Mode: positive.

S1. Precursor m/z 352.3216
67.0543 (547, C5H7+), 69.0699 (144, C5H9+), 71.0858 (142, C5H11+), 79.0542 (205, C6H7+), 81.0700 (880, C6H9+), 82.0734 (74), 83.0857 (192, C6H11+), 93.0700 (129, C7H9+), 95.0858 (999, C7H11+), 96.0886 (61), 97.1017 (150, C7H13+), 105.0703 (81, C8H9+), 107.0858 (98, C8H11+), 109.1015 (629, C8H13+), 110.1046 (55), 111.1169 (62, C8H15+), 119.0857 (64, C9H11+), 121.1015 (96, C9H13+), 123.1171 (472, C9H15+), 135.1174 (83, C10H15+), 137.1328 (277, C10H17+), 141.1276 (353, C9H17O+), 142.1312 (62), 149.1323 (76, C11H17+), 151.1483 (111, C11H19+), 161.1328 (159, C12H17+), 177.1643 (58, C13H21+), 179.1438 (95, C12H19O+), 195.1752 (186, C13H23O+), 209.1535 (54, C13H21O2+), 251.2015 (125, C16H27O2+), 265.2164 (54, C17H29O2+ loss of C5H13N), 299.2740 (79, C22H35+ loss of 2 H2O + NH3), 317.2843 (203, C22H37O+ loss of H2O + NH3), 335.2952 (939, C22H39O2+ loss of NH3), 336.2977 (223)
Best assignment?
A weak lead: FA 22:3, C22H38O2, [M+NH4]+. Confidence 0.54. RT = 18.3 min

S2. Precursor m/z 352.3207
67.0542 (561, C5H7+), 69.0698 (210, C5H9+), 71.0854 (72, C5H11+), 79.0541 (170, C6H7+), 81.0699 (878, C6H9+), 83.0490 (76, C5H7O+), 83.0854 (225, C6H11+), 91.0548 (91, C7H7+), 93.0698 (130, C7H9+), 95.0856 (901, C7H11+), 96.0890 (84), 97.1012 (162, C7H13+), 107.0851 (86, C8H11+), 109.1012 (528, C8H13+), 110.1049 (72), 121.1013 (146, C9H13+), 123.1170 (402, C9H15+), 133.1015 (63, C10H13+), 135.1168 (116, C10H15+), 137.1325 (237, C10H17+), 141.1275 (275, C9H17O+), 149.1327 (83, C11H17+), 151.1480 (117, C11H19+), 153.1273 (101, C10H17O+), 161.1328 (110, C12H17+), 179.1432 (68, C12H19O+), 187.1480 (67, C14H19+), 195.1743 (109, C13H23O+), 209.1904 (63, C14H25O+), 223.1699 (82, C14H23O2+), 251.2002 (88, C16H27O2+), 299.2739 (81, C22H35+ loss of 2 H2O + NH3), 307.2995 (160, C21H39O+ loss of CH3NO), 317.2848 (237, C22H37O+ loss of H2O + NH3), 335.2950 (999, C22H39O2+ loss of NH3), 336.2984 (249)
What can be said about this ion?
Likely formula C22H38O2 ([M+NH4]+, ion C22H42NO2+). Likely class: Fatty Acyls. Confidence 0.90. RT = 18.4 min

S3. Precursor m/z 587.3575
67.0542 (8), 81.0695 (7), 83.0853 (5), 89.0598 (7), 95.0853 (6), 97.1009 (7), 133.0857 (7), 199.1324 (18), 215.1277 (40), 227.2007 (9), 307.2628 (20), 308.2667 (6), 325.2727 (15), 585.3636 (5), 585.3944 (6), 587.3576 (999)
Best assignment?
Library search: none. Ranked ion formulas (unconfirmed): C34H51O8+, score 0.62. If right, neutral C34H50O8, [M+H]+. Assuming C34H51O8+: peaks explained: 325.2727 C20H37O3+, 307.2628 C20H35O2+, 227.2007 C14H27O2+, 215.1277 C11H19O4+, 199.1324 C11H19O3+, 97.1009 C7H13+, 95.0853 C7H11+, 83.0853 C6H11+, 81.0695 C6H9+, 67.0542 C5H7+. RT = 18.5 min

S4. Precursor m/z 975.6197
199.1330 (7, C11H19O3+), 215.1274 (7, C11H19O4+), 677.3691 (9), 973.5795 (9), 975.6193 (999, C56H88NaO12+ (precursor))
Which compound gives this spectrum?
Tentative composition C56H88NaO12+. Confidence 0.54. RT = 18.6 min

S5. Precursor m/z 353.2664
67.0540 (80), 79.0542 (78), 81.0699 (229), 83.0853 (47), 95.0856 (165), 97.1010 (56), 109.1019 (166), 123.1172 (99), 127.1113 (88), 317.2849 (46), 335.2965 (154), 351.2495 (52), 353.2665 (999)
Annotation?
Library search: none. Ranked ion formulas (unconfirmed): C19H38NaO4+, score 0.13. Fragments with one fitting formula: 123.1172 C9H15+, 109.1019 C8H13+, 97.1010 C7H13+, 95.0856 C7H11+, 83.0853 C6H11+, 81.0699 C6H9+, 79.0542 C6H7+, 67.0540 C5H7+. RT = 18.7 min

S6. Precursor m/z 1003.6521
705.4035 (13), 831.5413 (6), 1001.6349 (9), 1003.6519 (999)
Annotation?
Tentative composition C55H96NaO12S+. Confidence 0.51. RT = 19.2 min

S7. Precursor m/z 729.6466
376.3186 (999, C22H43NNaO2+), 377.3219 (219), 378.3249 (23), 727.4589 (97)
Annotation?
Tentative composition C44H86N2NaO4+. Another ion of the same compound would help confirm this. Confidence 0.90. RT = 19.3 min

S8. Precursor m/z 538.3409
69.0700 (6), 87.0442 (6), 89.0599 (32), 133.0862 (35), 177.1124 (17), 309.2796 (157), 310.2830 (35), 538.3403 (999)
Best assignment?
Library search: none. No confident formula. Fragments with one fitting formula: 133.0862 C6H13O3+, 89.0599 C4H9O2+. RT = 20.0 min

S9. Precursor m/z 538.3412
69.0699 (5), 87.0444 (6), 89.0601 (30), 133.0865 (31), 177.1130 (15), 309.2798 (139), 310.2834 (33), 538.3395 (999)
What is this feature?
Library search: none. No confident formula. Fragments with one fitting formula: 133.0865 C6H13O3+, 89.0601 C4H9O2+. RT = 20.0 min

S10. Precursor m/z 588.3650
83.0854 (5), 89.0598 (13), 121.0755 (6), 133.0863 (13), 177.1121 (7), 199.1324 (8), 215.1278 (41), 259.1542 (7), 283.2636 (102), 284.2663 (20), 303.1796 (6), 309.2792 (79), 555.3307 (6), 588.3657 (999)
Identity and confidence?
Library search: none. Ranked ion formulas (unconfirmed): C32H50N3O7+, score 0.15. Fragments with one fitting formula: 133.0863 C6H13O3+, 121.0755 C7H9N2+, 89.0598 C4H9O2+, 83.0854 C6H11+. RT = 20.1 min

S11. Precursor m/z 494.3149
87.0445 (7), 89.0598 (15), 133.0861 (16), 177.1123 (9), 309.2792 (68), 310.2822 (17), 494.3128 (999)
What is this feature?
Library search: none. No confident formula. Fragments with one fitting formula: 89.0598 C4H9O2+, 87.0445 C4H7O2+. RT = 20.2 min

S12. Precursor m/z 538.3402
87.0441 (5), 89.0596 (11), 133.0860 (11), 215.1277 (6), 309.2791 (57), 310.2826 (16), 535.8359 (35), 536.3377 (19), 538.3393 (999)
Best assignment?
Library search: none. No confident formula. Fragments with one fitting formula: 89.0596 C4H9O2+, 87.0441 C4H7O2+. RT = 20.2 min

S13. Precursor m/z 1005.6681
749.4300 (12, C44H61O10+), 750.4323 (5), 833.5588 (10, C51H77O9+), 834.5605 (5, C51H78O9+•), 1003.6476 (6), 1005.6685 (999, C60H93O12+ (precursor))
Annotation?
Tentative composition C60H93O12+. Confidence 0.87. RT = 20.8 min.
Ranked candidates for C60H92O12 [M+H]+: CCCCCCCCCCCCCCCC(=O)OCC(COC(=O)CCCCCCCCCCCCCCC)OC(=O)Cc1ccc(OC(=O)CCC(C)=CCc2c(O)c3c(c(C)c2OC)COC3=O)cc1, p=33%; other, p=67%

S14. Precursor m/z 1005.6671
749.4281 (13, C44H61O10+), 833.5582 (9, C51H77O9+), 887.5689 (11, C54H79O10+), 888.5709 (7, C54H80O10+•), 1005.6677 (999, C60H93O12+ (precursor))
Annotation?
Tentative composition C60H93O12+. This scan alone may not settle the call. Confidence 0.85. RT = 20.8 min.
Ranked candidates for C60H92O12 [M+H]+: CCCCCCCCCCCCCCCC(=O)OCC(COC(=O)CCCCCCCCCCCCCCC)OC(=O)Cc1ccc(OC(=O)CCC(C)=CCc2c(O)c3c(c(C)c2OC)COC3=O)cc1, p=27%; other, p=73%

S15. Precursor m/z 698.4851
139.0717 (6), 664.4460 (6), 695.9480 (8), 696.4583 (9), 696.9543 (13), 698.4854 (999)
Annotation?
Tentative composition C38H68NO10+. RT = 21.9 min

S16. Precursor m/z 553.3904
90.9765 (51), 263.1977 (80, C15H28NaO2+), 313.1813 (999, C15H30NaO3S+), 314.1842 (129), 315.1804 (42), 551.3687 (51), 551.4274 (45), 553.3898 (397, C30H58NaO5S+ (precursor))
Annotation?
Likely formula C30H58O5S ([M+Na]+, ion C30H58NaO5S+). Confidence 0.71. RT = 22.6 min.
Ranked candidates for C30H58O5S [M+Na]+: Didodecyl 3,3'-sulphinylbispropionate, CCCCCCCCCCCCOC(=O)CC[S+]([O-])CCC(=O)OCCCCCCCCCCCC, p=37%; other, p=63%

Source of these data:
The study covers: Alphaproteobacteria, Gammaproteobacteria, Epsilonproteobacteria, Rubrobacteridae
Instrument: maXis
Preparation in this study: Cultures (100 mL, mostly ASW/HD 1:10) grown 3-5 days; biomass extracted with acetone, reconstituted in acetonitrile; UPLC C18 column, positive ESI, Bruker maXis HD QToF, data-dependent MS/MS.
Study design: Sixty difficult-to-grow marine and terrestrial bacterial strains from four phyla were cultivated and their intracellular metabolomes profiled by LC-MS/MS. The aim was to compare metabolic potential across strains and phyla and pre-select promising producers of novel natural products. The design has one extract per strain and no treatment groups.
Run details: method: C18 reversed phase, positive ESI, maXis QToF; extract: acetone extract of biomass; material: bacterial cells
Study: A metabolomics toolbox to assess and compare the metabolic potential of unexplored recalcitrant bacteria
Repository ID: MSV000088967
